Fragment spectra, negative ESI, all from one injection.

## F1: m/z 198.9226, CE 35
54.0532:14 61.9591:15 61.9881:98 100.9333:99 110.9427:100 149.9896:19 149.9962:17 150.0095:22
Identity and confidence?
Reads as inorganic or metal-containing ion. Estimated probability 0.80. tR 733 s.

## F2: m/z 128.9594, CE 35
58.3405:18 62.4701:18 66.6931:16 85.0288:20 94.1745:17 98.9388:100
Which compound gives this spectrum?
Reads as inorganic or metal-containing ion. This scan alone may not settle the call. Estimated probability 0.78. tR 731 s.

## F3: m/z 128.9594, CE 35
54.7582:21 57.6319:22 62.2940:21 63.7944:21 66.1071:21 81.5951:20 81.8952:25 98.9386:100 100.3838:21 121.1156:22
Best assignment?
Reads as inorganic or metal-containing ion. Estimated probability 0.80. tR 737 s.

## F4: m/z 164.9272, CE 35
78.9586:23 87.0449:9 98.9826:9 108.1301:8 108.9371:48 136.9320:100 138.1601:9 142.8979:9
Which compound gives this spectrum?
Reads as inorganic or metal-containing ion. Estimated probability 0.80. tR 722 s.

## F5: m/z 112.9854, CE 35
68.9954:100[CF3- (CO2 lost)]
Annotation?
Likely Trifluoroacetic acid, O=C(O)C(F)(F)F (C2HF3O2, [M-H]-). Estimated probability 0.81. tR 729 s.
Candidates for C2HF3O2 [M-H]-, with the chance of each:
- Trifluoroacetic acid, O=C(O)C(F)(F)F: 81%
- other: 19%

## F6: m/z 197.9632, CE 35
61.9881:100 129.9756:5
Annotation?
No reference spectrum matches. Candidate ion formulas, none certain: C4H5ClNO4S- (58% of fragment height). tR 742 s.

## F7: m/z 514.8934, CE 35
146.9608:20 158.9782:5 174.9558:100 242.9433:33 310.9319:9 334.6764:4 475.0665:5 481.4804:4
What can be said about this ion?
Reads as inorganic or metal-containing ion. This scan alone may not settle the call. Estimated probability 0.78. tR 740 s.

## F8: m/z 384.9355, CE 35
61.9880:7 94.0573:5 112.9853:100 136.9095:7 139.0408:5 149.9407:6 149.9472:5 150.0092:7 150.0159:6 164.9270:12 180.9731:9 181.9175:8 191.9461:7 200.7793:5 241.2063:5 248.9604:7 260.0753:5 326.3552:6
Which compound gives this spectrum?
Reads as inorganic or metal-containing ion. Estimated probability 0.80. tR 742 s.

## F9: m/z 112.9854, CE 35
68.9954:100[CF3- (CO2 lost)]
What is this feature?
Likely Trifluoroacetic acid, O=C(O)C(F)(F)F (C2HF3O2, [M-H]-). Class: Carboxylic acids and derivatives. Estimated probability 0.81. tR 723 s.
Candidates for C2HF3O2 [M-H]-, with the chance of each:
- Trifluoroacetic acid, O=C(O)C(F)(F)F: 81%
- other: 19%

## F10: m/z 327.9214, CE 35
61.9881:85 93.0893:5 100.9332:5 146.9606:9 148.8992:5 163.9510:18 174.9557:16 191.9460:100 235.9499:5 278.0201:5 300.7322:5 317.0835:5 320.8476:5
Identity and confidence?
Reads as inorganic or metal-containing ion. Estimated probability 0.80. tR 730 s.

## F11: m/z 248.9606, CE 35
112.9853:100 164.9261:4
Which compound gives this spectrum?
Reads as inorganic or metal-containing ion. This scan alone may not settle the call. Estimated probability 0.78. tR 732 s.

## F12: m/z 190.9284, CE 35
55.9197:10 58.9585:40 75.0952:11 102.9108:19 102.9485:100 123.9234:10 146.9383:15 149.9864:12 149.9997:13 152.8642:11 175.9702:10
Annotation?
Reads as inorganic or metal-containing ion. This scan alone may not settle the call. Estimated probability 0.78. tR 737 s.

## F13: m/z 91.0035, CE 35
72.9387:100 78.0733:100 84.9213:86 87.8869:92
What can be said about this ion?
Reads as inorganic or metal-containing ion. Estimated probability 0.65. tR 721 s.

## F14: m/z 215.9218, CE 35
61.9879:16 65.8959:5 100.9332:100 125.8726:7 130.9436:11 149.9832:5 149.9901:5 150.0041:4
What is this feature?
Reads as inorganic or metal-containing ion. Estimated probability 0.80. tR 728 s.

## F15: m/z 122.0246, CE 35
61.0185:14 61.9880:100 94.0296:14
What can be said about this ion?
Best ion formula, uncertain: C6H4NO2-. This scan alone may not settle the call. Much of the strong signal is not assigned to this ion. tR 738 s.

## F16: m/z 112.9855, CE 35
68.9955:100[CF3- (CO2 lost)]
Best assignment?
Likely Trifluoroacetic acid, O=C(O)C(F)(F)F (C2HF3O2, [M-H]-). Class: Carboxylic acids and derivatives. Estimated probability 0.81. tR 734 s.
Candidates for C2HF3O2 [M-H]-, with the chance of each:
- Trifluoroacetic acid, O=C(O)C(F)(F)F: 81%
- other: 19%

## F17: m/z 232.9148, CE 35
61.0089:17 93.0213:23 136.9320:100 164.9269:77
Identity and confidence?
Reads as inorganic or metal-containing ion. Estimated probability 0.65. tR 735 s.

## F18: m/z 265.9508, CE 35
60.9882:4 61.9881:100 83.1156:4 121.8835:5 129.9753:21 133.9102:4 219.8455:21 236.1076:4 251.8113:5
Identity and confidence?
Reads as salt cluster ion (C3H3NO9Na3-). Estimated probability 0.97. tR 740 s.

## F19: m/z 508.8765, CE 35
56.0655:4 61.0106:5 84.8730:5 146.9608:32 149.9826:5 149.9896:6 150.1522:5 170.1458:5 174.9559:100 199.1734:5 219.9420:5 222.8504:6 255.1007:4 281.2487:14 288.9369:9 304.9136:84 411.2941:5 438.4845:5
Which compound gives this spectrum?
Reads as inorganic or metal-containing ion. Estimated probability 0.80. tR 732 s.

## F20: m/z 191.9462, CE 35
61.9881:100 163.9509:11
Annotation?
Reads as inorganic or metal-containing ion. Estimated probability 0.80. tR 730 s.

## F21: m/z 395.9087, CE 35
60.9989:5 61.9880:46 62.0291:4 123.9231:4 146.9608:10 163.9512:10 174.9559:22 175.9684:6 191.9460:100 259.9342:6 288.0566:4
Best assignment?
Reads as inorganic or metal-containing ion. Estimated probability 0.80. tR 731 s.

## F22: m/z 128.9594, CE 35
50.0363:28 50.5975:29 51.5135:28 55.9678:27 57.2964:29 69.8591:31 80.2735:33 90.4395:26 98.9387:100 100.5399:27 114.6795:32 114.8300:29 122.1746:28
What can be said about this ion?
Reads as inorganic or metal-containing ion. This scan alone may not settle the call. Estimated probability 0.78. tR 742 s.

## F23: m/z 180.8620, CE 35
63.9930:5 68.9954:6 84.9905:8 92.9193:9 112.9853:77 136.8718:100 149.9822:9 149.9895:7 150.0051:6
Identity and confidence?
Reads as inorganic or metal-containing ion. Estimated probability 0.80. tR 723 s.

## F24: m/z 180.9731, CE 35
55.9050:6 68.9954:7[CF3- (C2HNaO4 lost)] 77.9162:6 78.0513:7 84.9903:7[CF3O- (C2HNaO3 lost)] 92.9195:12 92.9933:12 112.9854:100[C2F3O2- (CHNaO2 lost)] 132.9673:6 134.8822:6 136.8718:85 136.9832:12[C2HF3NaO2- (CO2 lost)] 156.9785:7
Annotation?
Likely Trifluoroacetic acid, O=C(O)C(F)(F)F (C2HF3O2, [M-H+HCOONa]-). Class: Carboxylic acids and derivatives. This ion alone may not settle the call. Estimated probability 0.75. tR 726 s.

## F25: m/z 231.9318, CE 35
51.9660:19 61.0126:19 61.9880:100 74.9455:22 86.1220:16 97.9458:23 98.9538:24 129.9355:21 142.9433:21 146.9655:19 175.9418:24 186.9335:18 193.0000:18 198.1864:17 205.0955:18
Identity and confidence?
Reads as inorganic or metal-containing ion. Estimated probability 0.80. tR 742 s.

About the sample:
Species: Vibrio cholerae
Mass spectrometer: Thermo Fusion Orbitrap
Material: bacterial cells
Strain: N16961 background
Method: rp neg
Sample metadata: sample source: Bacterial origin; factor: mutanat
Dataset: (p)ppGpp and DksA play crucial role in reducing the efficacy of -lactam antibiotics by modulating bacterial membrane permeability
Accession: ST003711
